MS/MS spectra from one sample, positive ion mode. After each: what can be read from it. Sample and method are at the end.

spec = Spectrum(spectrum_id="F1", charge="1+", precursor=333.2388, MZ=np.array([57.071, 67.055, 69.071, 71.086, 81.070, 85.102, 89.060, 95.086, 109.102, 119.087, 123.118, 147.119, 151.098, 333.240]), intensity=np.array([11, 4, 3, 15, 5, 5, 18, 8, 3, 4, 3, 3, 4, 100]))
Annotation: Likely formula C19H34O3 ([M+Na]+, ion C19H34NaO3+). This ion alone may not settle the call. Eluted at 5.7 min.
Peak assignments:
m/z 333.240 C19H34NaO3+ precursor
m/z 109.102 C8H13+
m/z 95.086 C7H11+
m/z 85.102 C6H13+
m/z 81.070 C6H9+
m/z 71.086 C5H11+
m/z 69.071 C5H9+
m/z 67.055 C5H7+
m/z 57.071 C4H9+

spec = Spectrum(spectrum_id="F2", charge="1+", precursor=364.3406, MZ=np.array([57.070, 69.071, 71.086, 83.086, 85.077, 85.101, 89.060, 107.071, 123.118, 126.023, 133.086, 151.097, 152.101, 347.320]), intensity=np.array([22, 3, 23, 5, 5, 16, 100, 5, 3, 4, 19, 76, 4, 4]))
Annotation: Tentatively 2-[2-(2-tetradecoxyethoxy)ethoxy]ethanol, CCCCCCCCCCCCCCOCCOCCOCCO or a related isomer (C20H42O4, [M+NH4]+). Likely class: Organooxygen compounds. Eluted at 5.8 min.
Possible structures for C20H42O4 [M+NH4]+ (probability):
2-[2-(2-tetradecoxyethoxy)ethoxy]ethanol, CCCCCCCCCCCCCCOCCOCCOCCO: 0.63
other: 0.37
Peak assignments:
m/z 151.097 C6H15O4+
m/z 107.071 C4H11O3+
m/z 85.101 C6H13+
m/z 83.086 C6H11+
m/z 71.086 C5H11+
m/z 57.070 C4H9+

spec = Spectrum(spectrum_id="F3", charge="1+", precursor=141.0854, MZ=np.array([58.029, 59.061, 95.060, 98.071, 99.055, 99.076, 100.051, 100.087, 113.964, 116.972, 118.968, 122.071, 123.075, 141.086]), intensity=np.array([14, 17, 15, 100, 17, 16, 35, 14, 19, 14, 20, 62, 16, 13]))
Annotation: Likely formula C6H9N3O ([M+H]+, ion C6H10N3O+). What was isolated is the M+1 isotope of that ion. Eluted at 6.3 min.

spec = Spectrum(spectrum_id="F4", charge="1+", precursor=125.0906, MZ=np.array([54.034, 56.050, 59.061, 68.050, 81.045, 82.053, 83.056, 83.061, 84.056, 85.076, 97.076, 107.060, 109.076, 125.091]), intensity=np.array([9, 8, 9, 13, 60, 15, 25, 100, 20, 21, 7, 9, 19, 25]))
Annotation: Likely formula C6H9N3 ([M+H]+, ion C6H10N3+). What was isolated is the M+1 isotope of that ion. Eluted at 6.8 min.

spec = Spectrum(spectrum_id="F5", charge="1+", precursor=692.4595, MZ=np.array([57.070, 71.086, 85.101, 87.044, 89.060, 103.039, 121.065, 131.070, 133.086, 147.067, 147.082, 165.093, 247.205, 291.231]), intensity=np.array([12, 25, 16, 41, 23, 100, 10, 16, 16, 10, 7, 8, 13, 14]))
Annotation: Tentatively CCCCCCCCCc1ccc(OCCOCCOCCOCCOCCOCCOCCOCCOCCOCC(=O)O)cc1 or a related isomer (C35H62O12, [M+NH4]+). Eluted at 5.4 min.
Possible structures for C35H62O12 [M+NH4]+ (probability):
CCCCCCCCCc1ccc(OCCOCCOCCOCCOCCOCCOCCOCCOCCOCC(=O)O)cc1: 0.42
CCC(C)CCC(CC)c1ccc(OCCOCCOCCOCCOCCOCCOCCOCCOCCOCC(=O)O)cc1: 0.06
other: 0.52
Peak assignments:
m/z 291.231 C19H31O2+
m/z 247.205 C17H27O+
m/z 133.086 C6H13O3+
m/z 131.070 C6H11O3+
m/z 121.065 C8H9O+
m/z 103.039 C4H7O3+
m/z 89.060 C4H9O2+
m/z 87.044 C4H7O2+
m/z 85.101 C6H13+
m/z 71.086 C5H11+
m/z 57.070 C4H9+

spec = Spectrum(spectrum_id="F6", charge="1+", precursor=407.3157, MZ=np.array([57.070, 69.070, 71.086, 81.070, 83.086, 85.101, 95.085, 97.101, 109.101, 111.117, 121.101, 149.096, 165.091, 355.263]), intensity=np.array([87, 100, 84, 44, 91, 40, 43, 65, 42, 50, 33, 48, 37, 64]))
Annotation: Tentative composition C25H43O4+. Eluted at 5.4 min.
Peak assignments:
m/z 355.263 C24H35O2+ (loss of CH8O2)
m/z 165.091 C10H13O2+
m/z 149.096 C10H13O+
m/z 121.101 C9H13+
m/z 111.117 C8H15+
m/z 109.101 C8H13+
m/z 97.101 C7H13+
m/z 95.085 C7H11+
m/z 85.101 C6H13+
m/z 83.086 C6H11+
m/z 81.070 C6H9+
m/z 71.086 C5H11+
m/z 69.070 C5H9+
m/z 57.070 C4H9+

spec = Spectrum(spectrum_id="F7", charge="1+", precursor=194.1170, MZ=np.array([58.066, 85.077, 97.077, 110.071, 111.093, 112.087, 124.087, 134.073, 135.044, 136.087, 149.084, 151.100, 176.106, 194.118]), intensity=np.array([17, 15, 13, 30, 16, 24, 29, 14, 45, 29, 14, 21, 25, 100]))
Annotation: Likely formula C11H15NO2 ([M+H]+, ion C11H16NO2+). Eluted at 6.0 min.
Possible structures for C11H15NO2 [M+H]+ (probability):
Methedrone, CNC(C)C(=O)c1ccc(OC)cc1: 0.41
other: 0.59
Peak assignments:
m/z 194.118 C11H16NO2+ precursor
m/z 176.106 C11H14NO+ (loss of H2O)
m/z 151.100 C9H13NO+•
m/z 149.084 C9H11NO+•
m/z 136.087 C9H12O+•
m/z 135.044 C8H7O2+ (loss of C3H9N)
m/z 134.073 C9H10O+•
m/z 58.066 C3H8N+

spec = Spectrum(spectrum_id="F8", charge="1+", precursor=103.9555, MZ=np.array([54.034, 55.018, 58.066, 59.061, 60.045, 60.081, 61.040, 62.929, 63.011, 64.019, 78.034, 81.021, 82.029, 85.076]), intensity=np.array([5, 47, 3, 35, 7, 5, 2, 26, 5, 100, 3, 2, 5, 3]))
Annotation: Unknown. Eluted at 7.0 min.

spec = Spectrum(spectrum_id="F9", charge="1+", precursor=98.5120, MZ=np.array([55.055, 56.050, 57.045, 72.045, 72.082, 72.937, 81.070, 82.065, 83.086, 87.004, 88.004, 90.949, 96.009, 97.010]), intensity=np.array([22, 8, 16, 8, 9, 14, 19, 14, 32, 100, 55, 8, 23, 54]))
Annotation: Unknown. Eluted at 5.3 min.

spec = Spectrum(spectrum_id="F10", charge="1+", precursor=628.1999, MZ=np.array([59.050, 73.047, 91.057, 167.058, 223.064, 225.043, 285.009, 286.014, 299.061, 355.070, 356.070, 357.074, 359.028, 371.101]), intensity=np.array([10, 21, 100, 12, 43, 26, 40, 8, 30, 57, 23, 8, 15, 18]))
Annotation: Reads as siloxane background ion. Eluted at 5.9 min.

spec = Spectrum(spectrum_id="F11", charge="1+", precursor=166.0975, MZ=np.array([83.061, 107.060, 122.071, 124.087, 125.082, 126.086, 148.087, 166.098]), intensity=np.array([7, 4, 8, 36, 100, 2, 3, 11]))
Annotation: Tentative composition C8H12N3O+. This spectrum alone may not be enough to confirm it. Eluted at 6.3 min.

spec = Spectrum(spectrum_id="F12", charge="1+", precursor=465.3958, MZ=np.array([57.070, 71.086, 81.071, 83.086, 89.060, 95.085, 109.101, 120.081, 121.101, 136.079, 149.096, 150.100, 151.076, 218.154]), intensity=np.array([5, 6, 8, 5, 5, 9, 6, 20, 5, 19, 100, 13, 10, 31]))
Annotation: By mass alone: 120.081 C8H10N+, 109.101 C8H13+, 95.085 C7H11+, 81.071 C6H9+, 71.086 C5H11+. Often a marker: 120.081 (phenylalanine immonium); isomers are possible. Eluted at 5.4 min.

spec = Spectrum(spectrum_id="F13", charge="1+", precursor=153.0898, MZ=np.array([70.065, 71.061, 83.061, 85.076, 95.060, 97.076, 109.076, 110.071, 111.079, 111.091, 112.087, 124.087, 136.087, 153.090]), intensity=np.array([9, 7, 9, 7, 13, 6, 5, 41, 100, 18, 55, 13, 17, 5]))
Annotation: Precursor loses C2H2O to 111.079. By mass alone: 97.076 C5H9N2+, 95.060 C5H7N2+, 85.076 C4H9N2+, 83.061 C4H7N2+. Eluted at 6.1 min.

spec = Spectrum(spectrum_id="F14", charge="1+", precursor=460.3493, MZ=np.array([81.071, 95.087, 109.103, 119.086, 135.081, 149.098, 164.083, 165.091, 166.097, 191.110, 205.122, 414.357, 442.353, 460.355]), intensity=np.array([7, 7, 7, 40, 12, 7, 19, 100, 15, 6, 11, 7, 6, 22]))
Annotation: The ion is C29H47O4+. What was isolated is the M+1 isotope of that ion. Eluted at 5.9 min.

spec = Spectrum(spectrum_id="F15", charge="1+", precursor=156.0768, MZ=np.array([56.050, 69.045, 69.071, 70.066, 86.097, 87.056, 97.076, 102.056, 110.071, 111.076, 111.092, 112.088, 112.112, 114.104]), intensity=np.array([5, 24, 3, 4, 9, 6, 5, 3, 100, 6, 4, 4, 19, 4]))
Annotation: Tentatively histidine, NC(Cc1c[nH]cn1)C(=O)O (C6H9N3O2, [M+H]+). Eluted at 5.9 min.
Possible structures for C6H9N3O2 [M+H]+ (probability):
histidine, NC(Cc1c[nH]cn1)C(=O)O: 0.61
other: 0.39
Peak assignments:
m/z 110.071 C5H8N3+ (loss of CH2O2)
m/z 97.076 C5H9N2+ (loss of CHNO2)
m/z 87.056 C3H7N2O+ (loss of C3H3NO)
m/z 69.045 C3H5N2+ (loss of C3H5NO2)
m/z 56.050 C3H6N+

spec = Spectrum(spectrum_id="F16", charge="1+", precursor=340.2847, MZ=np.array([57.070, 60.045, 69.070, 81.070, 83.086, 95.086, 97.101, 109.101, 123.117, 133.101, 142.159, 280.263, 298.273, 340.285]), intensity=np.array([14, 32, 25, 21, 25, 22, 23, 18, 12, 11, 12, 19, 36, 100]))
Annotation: Likely formula C20H37NO3 ([M+H]+, ion C20H38NO3+). Eluted at 5.6 min.
Peak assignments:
m/z 340.285 C20H38NO3+ precursor
m/z 298.273 C18H36NO2+ (loss of C2H2O)
m/z 280.263 C18H34NO+ (loss of C2H4O2)
m/z 142.159 C9H20N+
m/z 133.101 C10H13+
m/z 123.117 C9H15+
m/z 109.101 C8H13+
m/z 97.101 C7H13+
m/z 95.086 C7H11+
m/z 83.086 C6H11+
m/z 81.070 C6H9+
m/z 69.070 C5H9+
m/z 60.045 C2H6NO+
m/z 57.070 C4H9+

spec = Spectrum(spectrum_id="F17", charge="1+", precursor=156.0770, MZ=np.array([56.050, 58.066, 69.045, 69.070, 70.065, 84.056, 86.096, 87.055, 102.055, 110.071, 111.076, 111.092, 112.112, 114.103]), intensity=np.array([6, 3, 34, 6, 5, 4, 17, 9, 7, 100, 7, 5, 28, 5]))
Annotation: Tentatively histidine, NC(Cc1c[nH]cn1)C(=O)O (C6H9N3O2, [M+H]+). Eluted at 6.9 min.
Possible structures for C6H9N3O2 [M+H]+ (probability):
histidine, NC(Cc1c[nH]cn1)C(=O)O: 0.61
other: 0.39
Peak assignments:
m/z 110.071 C5H8N3+ (loss of CH2O2)
m/z 102.055 C4H8NO2+ (loss of C2H2N2)
m/z 87.055 C3H7N2O+ (loss of C3H3NO)
m/z 70.065 C4H8N+ (loss of C2H2N2O2)
m/z 69.070 C5H9+ (loss of CHN3O2)
m/z 69.045 C3H5N2+ (loss of C3H5NO2)
m/z 56.050 C3H6N+

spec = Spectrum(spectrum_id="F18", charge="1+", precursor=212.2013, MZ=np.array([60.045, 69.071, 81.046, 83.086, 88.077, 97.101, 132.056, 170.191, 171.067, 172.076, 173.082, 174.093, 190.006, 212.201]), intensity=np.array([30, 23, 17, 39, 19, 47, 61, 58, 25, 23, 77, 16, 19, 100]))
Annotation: Precursor loses C2H2O to 170.191. By mass alone: 170.191 C11H24N+, 97.101 C7H13+, 88.077 C4H10NO+, 83.086 C6H11+, 69.071 C5H9+, 60.045 C2H6NO+. Eluted at 6.4 min.

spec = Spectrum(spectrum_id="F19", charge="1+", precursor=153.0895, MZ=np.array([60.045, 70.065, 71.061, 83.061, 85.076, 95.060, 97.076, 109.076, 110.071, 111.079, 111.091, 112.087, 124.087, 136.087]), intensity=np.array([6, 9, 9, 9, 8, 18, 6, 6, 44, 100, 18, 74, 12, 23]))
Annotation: Precursor loses C2H2O to 111.079. By mass alone: 109.076 C6H9N2+, 97.076 C5H9N2+, 95.060 C5H7N2+, 85.076 C4H9N2+, 83.061 C4H7N2+. Eluted at 7.0 min.

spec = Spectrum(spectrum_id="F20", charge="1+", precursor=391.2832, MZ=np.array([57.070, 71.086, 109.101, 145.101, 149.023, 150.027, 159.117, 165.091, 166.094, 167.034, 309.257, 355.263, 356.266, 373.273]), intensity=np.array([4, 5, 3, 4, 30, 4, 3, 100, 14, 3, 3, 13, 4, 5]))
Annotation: Tentative composition C24H39O4+. Eluted at 5.5 min.
Possible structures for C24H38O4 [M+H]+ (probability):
9'-Carboxy-alpha-chromanol, Cc1c(C)c2c(c(C)c1O)CCC(C)(CCCC(C)CCCC(C)C(=O)O)O2: 0.11
Apocholic acid, CC(CCC(=O)O)C1CCC2=C3CCC4CC(O)CCC4(C)C3CC(O)C21C: 0.07
other: 0.82
Peak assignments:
m/z 373.273 C24H37O3+ (loss of H2O)
m/z 355.263 C24H35O2+ (loss of 2 H2O)
m/z 165.091 C10H13O2+
m/z 149.023 C8H5O3+
m/z 71.086 C5H11+
m/z 57.070 C4H9+

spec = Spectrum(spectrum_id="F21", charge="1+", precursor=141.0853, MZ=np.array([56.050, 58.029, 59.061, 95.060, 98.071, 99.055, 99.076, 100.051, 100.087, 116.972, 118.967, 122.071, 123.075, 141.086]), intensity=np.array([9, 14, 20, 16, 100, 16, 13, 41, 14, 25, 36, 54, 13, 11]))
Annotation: Likely formula C6H9N3O ([M+H]+, ion C6H10N3O+). What was isolated is the M+1 isotope of that ion. Eluted at 7.3 min.

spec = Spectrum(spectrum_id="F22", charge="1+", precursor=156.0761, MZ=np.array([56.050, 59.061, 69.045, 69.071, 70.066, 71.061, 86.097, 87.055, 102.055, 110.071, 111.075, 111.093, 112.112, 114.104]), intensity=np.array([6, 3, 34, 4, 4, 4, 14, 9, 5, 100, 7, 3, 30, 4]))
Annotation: Tentatively histidine, NC(Cc1c[nH]cn1)C(=O)O (C6H9N3O2, [M+H]+). Eluted at 6.4 min.
Possible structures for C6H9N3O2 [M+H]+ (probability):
histidine, NC(Cc1c[nH]cn1)C(=O)O: 0.61
other: 0.39
Peak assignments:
m/z 110.071 C5H8N3+ (loss of CH2O2)
m/z 102.055 C4H8NO2+ (loss of C2H2N2)
m/z 87.055 C3H7N2O+ (loss of C3H3NO)
m/z 69.045 C3H5N2+ (loss of C3H5NO2)
m/z 56.050 C3H6N+

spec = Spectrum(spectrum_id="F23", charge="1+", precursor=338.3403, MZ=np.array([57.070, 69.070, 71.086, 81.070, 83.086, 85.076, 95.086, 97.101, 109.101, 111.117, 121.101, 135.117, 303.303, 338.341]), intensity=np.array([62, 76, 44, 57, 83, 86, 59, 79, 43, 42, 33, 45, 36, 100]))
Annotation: The ion is C22H44NO+. Eluted at 5.7 min.
Peak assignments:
m/z 338.341 C22H44NO+ precursor
m/z 303.303 C22H39+ (loss of H2O + NH3)
m/z 135.117 C10H15+
m/z 121.101 C9H13+
m/z 111.117 C8H15+
m/z 109.101 C8H13+
m/z 97.101 C7H13+
m/z 95.086 C7H11+
m/z 83.086 C6H11+
m/z 81.070 C6H9+
m/z 71.086 C5H11+
m/z 69.070 C5H9+
m/z 57.070 C4H9+

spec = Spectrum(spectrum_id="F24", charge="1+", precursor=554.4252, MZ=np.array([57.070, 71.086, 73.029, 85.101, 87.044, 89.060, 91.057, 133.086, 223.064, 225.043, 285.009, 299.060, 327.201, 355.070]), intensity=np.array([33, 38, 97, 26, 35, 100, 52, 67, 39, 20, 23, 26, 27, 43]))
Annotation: Likely formula C28H56O9 ([M+NH4]+, ion C28H60NO9+). Eluted at 5.7 min.
Possible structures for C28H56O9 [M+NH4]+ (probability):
CCCCCCCCCCCCCC(=O)OCCOCCOCCOCCOCCOCCOCCO: 0.32
other: 0.68
Peak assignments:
m/z 327.201 C14H31O8+
m/z 133.086 C6H13O3+
m/z 89.060 C4H9O2+
m/z 87.044 C4H7O2+
m/z 85.101 C6H13+
m/z 73.029 C3H5O2+
m/z 71.086 C5H11+
m/z 57.070 C4H9+

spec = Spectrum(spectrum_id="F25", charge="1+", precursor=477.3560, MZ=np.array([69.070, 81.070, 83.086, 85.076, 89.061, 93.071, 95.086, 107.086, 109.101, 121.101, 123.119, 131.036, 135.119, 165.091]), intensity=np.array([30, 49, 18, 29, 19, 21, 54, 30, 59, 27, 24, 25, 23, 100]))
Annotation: Likely formula C29H48O5 ([M+H]+, ion C29H49O5+). Likely class: Prenol lipids. A better scan would help confirm this. Eluted at 5.7 min.
Possible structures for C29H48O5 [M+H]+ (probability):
CC1=C(C)C(=O)C(CCC(C)(O)CCCC(C)CCCC(C)CCCC(C)C(=O)O)=C(C)C1=O: 0.18
other: 0.82
Peak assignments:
m/z 165.091 C10H13O2+
m/z 121.101 C9H13+
m/z 109.101 C8H13+
m/z 107.086 C8H11+
m/z 95.086 C7H11+
m/z 93.071 C7H9+
m/z 83.086 C6H11+
m/z 81.070 C6H9+
m/z 69.070 C5H9+

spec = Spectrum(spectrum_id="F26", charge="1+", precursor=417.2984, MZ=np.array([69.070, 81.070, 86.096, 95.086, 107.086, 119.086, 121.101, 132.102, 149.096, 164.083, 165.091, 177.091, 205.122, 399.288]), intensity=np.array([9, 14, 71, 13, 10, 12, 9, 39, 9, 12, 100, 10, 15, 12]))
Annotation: Precursor loses H2O to 399.288. By mass alone: 121.101 C9H13+, 119.086 C9H11+, 107.086 C8H11+, 95.086 C7H11+, 86.096 C5H12N+, 81.070 C6H9+, 69.070 C5H9+. Often a marker: 86.096 (leucine or isoleucine immonium); isomers are possible. Candidate ion formulas, none certain: C21H41N2O6+ (score 0.09, explains 93%). Eluted at 5.7 min.

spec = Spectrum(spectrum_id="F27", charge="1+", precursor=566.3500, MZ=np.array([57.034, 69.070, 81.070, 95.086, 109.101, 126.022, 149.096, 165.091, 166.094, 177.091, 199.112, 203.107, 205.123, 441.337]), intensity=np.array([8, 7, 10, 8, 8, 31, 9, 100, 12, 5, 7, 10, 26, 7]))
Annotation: Tentative composition C31H52NO6S+. A better scan would help confirm this. Eluted at 5.4 min.
Peak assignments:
m/z 441.337 C29H45O3+
m/z 205.123 C13H17O2+
m/z 203.107 C13H15O2+
m/z 199.112 C14H15O+
m/z 177.091 C11H13O2+
m/z 165.091 C10H13O2+
m/z 149.096 C10H13O+
m/z 126.022 C2H8NO3S+
m/z 109.101 C8H13+
m/z 95.086 C7H11+
m/z 81.070 C6H9+
m/z 69.070 C5H9+
m/z 57.034 C3H5O+

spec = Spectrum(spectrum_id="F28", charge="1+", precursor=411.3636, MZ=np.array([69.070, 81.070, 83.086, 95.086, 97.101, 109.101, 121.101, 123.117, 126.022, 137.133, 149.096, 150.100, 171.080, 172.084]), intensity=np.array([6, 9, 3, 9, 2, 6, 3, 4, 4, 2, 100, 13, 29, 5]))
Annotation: Tentative composition C29H47O+. Eluted at 5.4 min.
Possible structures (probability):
CC(C)=CCCC(C)CCCC(C)=CCCC1(C)CCc2cc(C)c(C)c(C)c2O1 as [M+H]+: 0.07
CC(C)=CCCC(C)=CCCC(C)CCCC1(C)CCc2c(C)cc(C)c(C)c2O1 as [M+H]+ (in silico): 0.04
CC(C)=CCCC(C)CCCC(C)CCCC1(C)CCc2c(C)c(O)c(C)c(C)c2O1 as [M+H-H2O]+: 0.03
other: 0.86
Peak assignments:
m/z 171.080 C12H11O+
m/z 149.096 C10H13O+
m/z 109.101 C8H13+
m/z 95.086 C7H11+
m/z 81.070 C6H9+
m/z 69.070 C5H9+

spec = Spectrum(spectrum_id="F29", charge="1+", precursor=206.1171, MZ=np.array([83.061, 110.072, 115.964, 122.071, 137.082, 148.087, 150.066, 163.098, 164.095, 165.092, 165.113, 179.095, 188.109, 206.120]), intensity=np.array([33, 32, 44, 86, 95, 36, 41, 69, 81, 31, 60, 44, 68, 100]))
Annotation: By mass alone: 165.092 C10H13O2+, 83.061 C4H7N2+. Eluted at 6.1 min.

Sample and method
Organism: Mus musculus
Mass spectrometer: Q-Exactive
Preparation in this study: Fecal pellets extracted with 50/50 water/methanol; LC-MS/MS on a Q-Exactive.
Run details: medium: high-fat diet; time: collection 2; latitude and longitude as deposited: 32.84 N, 117.26 W; setting: In chamber; cage: 9; dose: 4 weeks; genotype: LDLR knockout; extract: 50/50 water/methanol; material: feces; treatment: intermittent hypoxia (IHH)
Data set: Mouse Fecal Metabolites
Accession: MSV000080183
